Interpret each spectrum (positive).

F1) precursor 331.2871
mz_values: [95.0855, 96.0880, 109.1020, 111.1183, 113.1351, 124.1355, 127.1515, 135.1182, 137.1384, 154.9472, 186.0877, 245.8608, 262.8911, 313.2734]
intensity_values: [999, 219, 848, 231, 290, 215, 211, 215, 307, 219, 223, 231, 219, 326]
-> A weak lead: MG 16:0, C19H38O4, [M+H]+. Much of the strong signal is not assigned to this ion. It comes off at 458 s.

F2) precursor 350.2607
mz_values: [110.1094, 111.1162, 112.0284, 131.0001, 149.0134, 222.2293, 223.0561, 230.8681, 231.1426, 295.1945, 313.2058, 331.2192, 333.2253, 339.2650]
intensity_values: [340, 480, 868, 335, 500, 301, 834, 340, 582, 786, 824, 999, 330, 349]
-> Unassigned. It comes off at 461 s.

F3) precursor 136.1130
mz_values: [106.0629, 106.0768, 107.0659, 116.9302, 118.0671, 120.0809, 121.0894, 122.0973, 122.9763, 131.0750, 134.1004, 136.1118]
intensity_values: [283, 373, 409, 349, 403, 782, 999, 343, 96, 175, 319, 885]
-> Ion formula C9H14N+; adduct and structure open. A better scan would help confirm this. It comes off at 462 s.

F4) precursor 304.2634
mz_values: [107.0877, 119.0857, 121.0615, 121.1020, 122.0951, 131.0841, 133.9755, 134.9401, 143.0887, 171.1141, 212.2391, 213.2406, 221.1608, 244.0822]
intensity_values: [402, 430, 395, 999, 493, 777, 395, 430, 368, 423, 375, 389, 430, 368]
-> Best ion formula, uncertain: C18H35NNaO+. This ion alone may not settle the call. Much of the strong signal is not assigned to this ion. It comes off at 467 s.

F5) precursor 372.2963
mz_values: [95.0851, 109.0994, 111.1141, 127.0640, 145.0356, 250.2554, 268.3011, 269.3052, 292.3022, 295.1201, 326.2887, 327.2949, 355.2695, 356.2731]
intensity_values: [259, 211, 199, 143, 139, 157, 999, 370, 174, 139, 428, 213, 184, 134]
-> Best ion formula, uncertain: C21H42NO2S+. It comes off at 475 s.
Possible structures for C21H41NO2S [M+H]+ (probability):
- 2-(octadec-9-enylamino)-3-sulfanylpropanoic acid, CCCCCCCCC=CCCCCCCCCNC(CS)C(=O)O, p=0.13
- none of these, p=0.87
Fragment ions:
- 95.0851 C7H11+
- 250.2554 C17H32N+
- 268.3011 C18H38N+
- 292.3022 C20H38N+ (loss of CH4O2S)
- 326.2887 C20H40NS+ (loss of CH2O2)
- 355.2695 C21H39O2S+ (loss of NH3)

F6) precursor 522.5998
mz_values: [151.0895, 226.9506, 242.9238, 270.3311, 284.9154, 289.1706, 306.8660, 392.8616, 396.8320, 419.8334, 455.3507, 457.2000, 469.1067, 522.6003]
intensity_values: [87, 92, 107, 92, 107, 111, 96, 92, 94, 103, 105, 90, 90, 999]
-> Best ion formula, uncertain: C36H76N+. A better scan would help confirm this. It comes off at 476 s.

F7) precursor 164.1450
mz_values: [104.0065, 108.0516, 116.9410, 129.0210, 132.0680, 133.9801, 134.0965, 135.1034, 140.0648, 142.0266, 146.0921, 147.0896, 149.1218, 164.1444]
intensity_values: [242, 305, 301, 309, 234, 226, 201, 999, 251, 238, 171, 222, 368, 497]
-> Best ion formula, uncertain: C11H18N+. Much of the strong signal is not assigned to this ion. It comes off at 478 s.

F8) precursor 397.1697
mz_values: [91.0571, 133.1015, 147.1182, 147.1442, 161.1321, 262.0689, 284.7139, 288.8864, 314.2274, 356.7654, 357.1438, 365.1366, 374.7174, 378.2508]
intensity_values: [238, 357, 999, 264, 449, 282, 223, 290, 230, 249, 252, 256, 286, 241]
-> Not annotated. It comes off at 482 s.

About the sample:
Organism or sample type: Homo sapiens
Mass spectrometer: maXis
Preparation in this study: Mucus samples analysed by UPLC-MS/MS on a maXis QTOF instrument.
Material: sinus mucus
Data set: CF sinusitis samples
